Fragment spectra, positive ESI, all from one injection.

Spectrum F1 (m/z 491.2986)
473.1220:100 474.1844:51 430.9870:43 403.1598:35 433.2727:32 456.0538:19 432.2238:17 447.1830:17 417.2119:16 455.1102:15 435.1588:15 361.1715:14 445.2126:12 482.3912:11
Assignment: Precursor loses C3H9N to 432.2238. No formula scored well. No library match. Observed at 113 s.

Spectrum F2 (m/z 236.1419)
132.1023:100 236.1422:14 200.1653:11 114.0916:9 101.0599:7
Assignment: Precursor loses HCl to 200.1653. Small ions: 132.1023 C6H14NO2+, 114.0916 C6H12NO+, 101.0599 C5H9O2+. No formula scored well. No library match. Observed at 185 s.

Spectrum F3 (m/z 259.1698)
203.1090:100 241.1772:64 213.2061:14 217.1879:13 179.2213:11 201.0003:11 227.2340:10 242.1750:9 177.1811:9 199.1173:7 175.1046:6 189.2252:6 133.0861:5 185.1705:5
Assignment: The ion is C17H23O2+. This scan alone may not settle the call. Observed at 220 s.

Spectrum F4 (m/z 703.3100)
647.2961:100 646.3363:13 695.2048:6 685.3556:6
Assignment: Candidate ion formulas, none certain: C40H46F2N2O5P+ 0.84. If right, neutral C40H45F2N2O5P, [M+H]+. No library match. Observed at 635 s.

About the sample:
Species: Homo sapiens
MS platform: LTQ Velos ETD
Sample: method: LC-MS/MS lipidomics, positive mode; material: cerebrospinal fluid; clinical group: reference population, no known metabolic disease
Title: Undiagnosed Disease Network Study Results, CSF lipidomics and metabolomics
